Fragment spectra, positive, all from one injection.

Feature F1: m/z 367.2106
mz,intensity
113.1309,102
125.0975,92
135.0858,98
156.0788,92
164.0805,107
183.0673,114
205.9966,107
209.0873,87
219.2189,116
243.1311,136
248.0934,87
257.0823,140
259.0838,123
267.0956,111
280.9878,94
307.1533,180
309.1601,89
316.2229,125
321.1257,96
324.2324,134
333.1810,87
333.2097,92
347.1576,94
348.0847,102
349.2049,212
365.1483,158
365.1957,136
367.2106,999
Ion formula probably C18H32NaO6+. Another ion of the same compound would help confirm this. Eluted at 3.3 min.

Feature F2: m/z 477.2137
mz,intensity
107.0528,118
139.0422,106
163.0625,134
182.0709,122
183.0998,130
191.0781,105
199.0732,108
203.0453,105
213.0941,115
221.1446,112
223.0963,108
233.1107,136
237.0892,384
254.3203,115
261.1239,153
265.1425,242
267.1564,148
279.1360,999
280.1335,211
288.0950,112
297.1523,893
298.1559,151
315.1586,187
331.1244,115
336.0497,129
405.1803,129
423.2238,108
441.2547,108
Ion formula probably C25H33O9+. Confidence 0.64. Eluted at 3.4 min.
Annotated peaks: 315.1586 C19H23O4+; 297.1523 C12H25O8+; 279.1360 C19H19O2+; 267.1564 C15H23O4+; 265.1425 C15H21O4+; 237.0892 C16H13O2+; 223.0963 C12H15O4+; 213.0941 C7H17O7+; 199.0732 C13H11O2+; 183.0998 C10H15O3+

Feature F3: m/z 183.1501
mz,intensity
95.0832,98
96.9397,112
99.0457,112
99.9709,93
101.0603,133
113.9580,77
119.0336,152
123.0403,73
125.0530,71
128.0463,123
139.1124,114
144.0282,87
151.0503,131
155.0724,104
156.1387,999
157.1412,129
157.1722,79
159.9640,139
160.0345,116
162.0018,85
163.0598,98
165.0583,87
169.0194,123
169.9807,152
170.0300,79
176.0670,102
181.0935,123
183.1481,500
Ion formula probably C10H19N2O+. This scan alone may not settle the call. Eluted at 3.3 min.

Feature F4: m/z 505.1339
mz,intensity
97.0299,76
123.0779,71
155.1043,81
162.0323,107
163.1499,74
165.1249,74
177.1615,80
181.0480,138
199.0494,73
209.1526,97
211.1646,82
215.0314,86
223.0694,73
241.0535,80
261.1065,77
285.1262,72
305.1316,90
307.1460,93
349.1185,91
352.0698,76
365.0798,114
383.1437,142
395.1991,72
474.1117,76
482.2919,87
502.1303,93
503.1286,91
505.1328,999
Ion formula probably C22H26NaO12+. Another ion of the same compound would help confirm this. Confidence 0.68. Eluted at 3.0 min.
Annotated peaks: 383.1437 C20H24NaO6+; 365.0798 C15H18NaO9+; 261.1065 C13H18NaO4+; 241.0535 C7H13O9+; 165.1249 C9H18NaO+; 155.1043 C7H16NaO2+; 123.0779 C6H12NaO+; 97.0299 C5H5O2+

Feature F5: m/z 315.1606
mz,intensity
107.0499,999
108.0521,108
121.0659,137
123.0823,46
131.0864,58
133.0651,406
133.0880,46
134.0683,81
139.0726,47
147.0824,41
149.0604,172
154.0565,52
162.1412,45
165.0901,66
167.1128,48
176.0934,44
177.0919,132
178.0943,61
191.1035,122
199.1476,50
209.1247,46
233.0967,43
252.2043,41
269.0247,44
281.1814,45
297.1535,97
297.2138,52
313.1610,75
Ion formula probably C19H23O4+. This scan alone may not settle the call. Confidence 0.72. Eluted at 3.3 min.
Annotated peaks: 233.0967 C17H13O+ loss of C2H10O3; 199.1476 C15H19+; 177.0919 C11H13O2+; 165.0901 C10H13O2+; 149.0604 C9H9O2+; 133.0651 C9H9O+; 131.0864 C10H11+; 121.0659 C8H9O+; 107.0499 C7H7O+
Structure candidates for C19H22O4 [M+H]+, most likely first: Platyphyllonol, O=C(CCc1ccc(O)cc1)CC(O)CCc1ccc(O)cc1, p=0.11; something else, p=0.89

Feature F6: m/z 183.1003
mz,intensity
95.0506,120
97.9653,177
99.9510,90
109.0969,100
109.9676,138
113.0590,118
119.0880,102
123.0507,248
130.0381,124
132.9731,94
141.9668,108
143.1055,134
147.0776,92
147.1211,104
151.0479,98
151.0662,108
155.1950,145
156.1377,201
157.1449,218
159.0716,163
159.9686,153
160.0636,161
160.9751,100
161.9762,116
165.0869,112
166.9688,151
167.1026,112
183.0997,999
Ion formula probably C10H15O3+. The call may need more than this one scan. Much of the strong signal is not assigned to this ion. Eluted at 3.4 min.

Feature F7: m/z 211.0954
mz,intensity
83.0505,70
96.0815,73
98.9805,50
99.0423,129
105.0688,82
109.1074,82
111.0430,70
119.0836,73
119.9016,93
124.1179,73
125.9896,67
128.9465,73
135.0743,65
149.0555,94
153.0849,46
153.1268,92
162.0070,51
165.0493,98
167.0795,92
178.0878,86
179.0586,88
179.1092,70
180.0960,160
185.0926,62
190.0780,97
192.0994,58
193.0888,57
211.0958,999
Composition C11H15O4+; not identified further. This scan alone may not settle the call. Eluted at 3.3 min.

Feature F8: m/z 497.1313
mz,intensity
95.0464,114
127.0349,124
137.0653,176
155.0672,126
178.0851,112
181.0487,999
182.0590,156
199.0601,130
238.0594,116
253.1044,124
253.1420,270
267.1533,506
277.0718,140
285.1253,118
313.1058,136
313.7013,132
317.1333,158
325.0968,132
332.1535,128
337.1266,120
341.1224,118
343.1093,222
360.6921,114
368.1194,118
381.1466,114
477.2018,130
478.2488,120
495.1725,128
Ion formula probably C22H25O13+. This scan alone may not settle the call. Eluted at 3.1 min.

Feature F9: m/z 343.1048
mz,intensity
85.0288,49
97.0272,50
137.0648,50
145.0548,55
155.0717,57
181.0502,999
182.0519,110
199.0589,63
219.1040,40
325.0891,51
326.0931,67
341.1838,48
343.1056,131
Ion formula probably C15H19O9+. Confidence 0.67. Eluted at 3.0 min.
Annotated peaks: 343.1056 precursor; 325.0891 C15H17O8+ loss of H2O; 199.0589 C9H11O5+; 181.0502 C9H9O4+; 155.0717 C8H11O3+; 97.0272 C5H5O2+; 85.0288 C4H5O2+

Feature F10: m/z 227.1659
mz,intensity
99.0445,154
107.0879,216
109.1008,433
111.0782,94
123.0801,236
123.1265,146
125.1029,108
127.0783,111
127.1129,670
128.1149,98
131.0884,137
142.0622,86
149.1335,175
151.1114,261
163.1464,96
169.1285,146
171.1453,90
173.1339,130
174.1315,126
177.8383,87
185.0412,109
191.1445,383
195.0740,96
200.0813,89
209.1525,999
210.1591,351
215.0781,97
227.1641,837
Ion formula probably C13H23O3+. Confidence 0.81. Eluted at 3.0 min.
Annotated peaks: 227.1641 precursor; 209.1525 C13H21O2+ loss of H2O; 191.1445 C13H19O+ loss of 2 H2O; 173.1339 C13H17+ loss of 3 H2O; 163.1464 C12H19+ loss of CH2O2 + H2O; 151.1114 C10H15O+ loss of C3H8O2; 149.1335 C11H17+ loss of C2H6O3; 127.1129 C8H15O+; 123.0801 C8H11O+; 109.1008 C8H13+; 99.0445 C5H7O2+

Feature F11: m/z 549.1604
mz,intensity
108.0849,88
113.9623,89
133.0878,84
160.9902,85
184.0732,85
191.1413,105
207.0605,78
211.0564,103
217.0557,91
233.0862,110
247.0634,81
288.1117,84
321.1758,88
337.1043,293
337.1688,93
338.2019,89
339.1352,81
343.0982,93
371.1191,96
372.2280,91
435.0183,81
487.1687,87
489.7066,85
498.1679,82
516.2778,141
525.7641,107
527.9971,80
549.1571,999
Ion formula probably C24H30NaO13+. Another ion of the same compound would help confirm this. Confidence 0.56. Eluted at 3.4 min.
Annotated peaks: 549.1571 precursor; 435.0183 C16H12NaO13+; 337.1043 C18H18NaO5+; 247.0634 C6H15O10+; 217.0557 C5H13O9+; 207.0605 C9H12NaO4+

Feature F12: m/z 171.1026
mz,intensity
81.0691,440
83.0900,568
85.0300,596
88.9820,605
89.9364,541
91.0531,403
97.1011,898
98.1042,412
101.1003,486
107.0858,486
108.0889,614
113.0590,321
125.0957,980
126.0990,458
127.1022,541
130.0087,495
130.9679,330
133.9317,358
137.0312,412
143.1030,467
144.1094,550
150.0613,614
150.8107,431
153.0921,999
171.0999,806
Composition C9H15O3+; not identified further. Much of the strong signal is not assigned to this ion. Eluted at 3.3 min.

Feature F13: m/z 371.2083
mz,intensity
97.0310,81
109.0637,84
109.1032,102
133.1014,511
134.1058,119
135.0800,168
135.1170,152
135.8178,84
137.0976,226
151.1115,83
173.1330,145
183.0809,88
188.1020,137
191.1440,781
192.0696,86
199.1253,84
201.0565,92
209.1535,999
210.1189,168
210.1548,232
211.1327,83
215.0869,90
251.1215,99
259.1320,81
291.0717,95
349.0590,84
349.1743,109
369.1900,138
Ion formula probably C19H31O7+. Confidence 0.67. Eluted at 3.1 min.
Annotated peaks: 259.1320 C16H19O3+; 211.1327 C12H19O3+; 209.1535 C13H21O2+; 201.0565 C12H9O3+; 191.1440 C13H19O+; 183.0809 C13H11O+; 173.1330 C13H17+; 151.1115 C10H15O+; 137.0976 C9H13O+; 135.1170 C10H15+; 135.0800 C9H11O+; 133.1014 C10H13+; 109.0637 C7H9O+

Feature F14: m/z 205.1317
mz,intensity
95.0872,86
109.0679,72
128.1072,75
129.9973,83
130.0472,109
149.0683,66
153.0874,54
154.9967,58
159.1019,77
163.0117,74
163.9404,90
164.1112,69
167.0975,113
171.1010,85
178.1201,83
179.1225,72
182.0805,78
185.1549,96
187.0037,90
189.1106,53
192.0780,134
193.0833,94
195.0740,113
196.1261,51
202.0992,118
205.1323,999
Ion formula probably C10H18N2NaO+. Another ion of the same compound would help confirm this. Eluted at 3.3 min.

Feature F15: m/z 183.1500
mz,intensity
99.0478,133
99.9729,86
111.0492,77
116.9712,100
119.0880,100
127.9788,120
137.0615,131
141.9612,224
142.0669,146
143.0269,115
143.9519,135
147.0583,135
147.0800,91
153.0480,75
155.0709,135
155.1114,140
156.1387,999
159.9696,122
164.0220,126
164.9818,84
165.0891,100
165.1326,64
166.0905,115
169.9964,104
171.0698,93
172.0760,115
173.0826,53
Ion formula probably C10H19N2O+. This scan alone may not settle the call. Eluted at 3.4 min.

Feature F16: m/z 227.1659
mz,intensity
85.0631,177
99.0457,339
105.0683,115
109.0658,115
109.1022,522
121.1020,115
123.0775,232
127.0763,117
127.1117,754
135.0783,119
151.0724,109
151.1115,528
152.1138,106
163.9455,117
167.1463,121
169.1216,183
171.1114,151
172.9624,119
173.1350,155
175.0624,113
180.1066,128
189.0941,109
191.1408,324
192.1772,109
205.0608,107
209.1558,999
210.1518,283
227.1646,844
Ion formula probably C13H23O3+. Confidence 0.78. Eluted at 3.0 min.
Annotated peaks: 227.1646 precursor; 209.1558 C13H21O2+ loss of H2O; 191.1408 C13H19O+ loss of 2 H2O; 169.1216 C10H17O2+ loss of C3H6O; 151.1115 C10H15O+ loss of C3H8O2; 127.1117 C8H15O+; 127.0763 C7H11O2+; 121.1020 C9H13+; 109.1022 C8H13+; 109.0658 C7H9O+; 105.0683 C8H9+; 99.0457 C5H7O2+; 85.0631 C5H9O+

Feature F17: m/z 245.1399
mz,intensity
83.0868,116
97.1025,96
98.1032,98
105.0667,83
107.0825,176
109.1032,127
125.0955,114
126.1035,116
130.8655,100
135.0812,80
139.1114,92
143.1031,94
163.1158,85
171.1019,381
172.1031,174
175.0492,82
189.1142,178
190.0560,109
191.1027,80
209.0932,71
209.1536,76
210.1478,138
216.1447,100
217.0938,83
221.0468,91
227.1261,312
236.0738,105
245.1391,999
Ion formula probably C12H21O5+. Eluted at 3.0 min.

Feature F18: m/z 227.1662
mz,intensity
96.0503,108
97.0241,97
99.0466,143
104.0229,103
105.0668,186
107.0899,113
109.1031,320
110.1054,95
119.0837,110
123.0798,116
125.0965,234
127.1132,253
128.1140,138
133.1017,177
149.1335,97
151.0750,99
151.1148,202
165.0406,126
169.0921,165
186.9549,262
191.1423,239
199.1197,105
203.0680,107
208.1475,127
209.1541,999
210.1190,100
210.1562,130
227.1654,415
Ion formula probably C13H23O3+. Eluted at 3.0 min.

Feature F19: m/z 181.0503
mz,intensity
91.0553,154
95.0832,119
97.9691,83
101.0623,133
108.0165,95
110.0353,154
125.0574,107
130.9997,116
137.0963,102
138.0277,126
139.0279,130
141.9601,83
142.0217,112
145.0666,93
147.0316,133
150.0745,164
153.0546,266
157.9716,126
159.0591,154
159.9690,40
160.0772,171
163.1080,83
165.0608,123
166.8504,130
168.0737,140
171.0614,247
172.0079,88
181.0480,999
Ion formula probably C9H9O4+. This scan alone may not settle the call. Much of the strong signal is not assigned to this ion. Eluted at 2.9 min.

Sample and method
Organism: Homo sapiens
MS platform: maXis
Study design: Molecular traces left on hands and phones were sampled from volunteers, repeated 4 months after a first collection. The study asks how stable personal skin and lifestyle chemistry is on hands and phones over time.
Run details: method: maXis Impact, ESI positive; time: 4 months after first collection (Time2); material: phone surface swab; extract: ethanol-water (1:1)
Project: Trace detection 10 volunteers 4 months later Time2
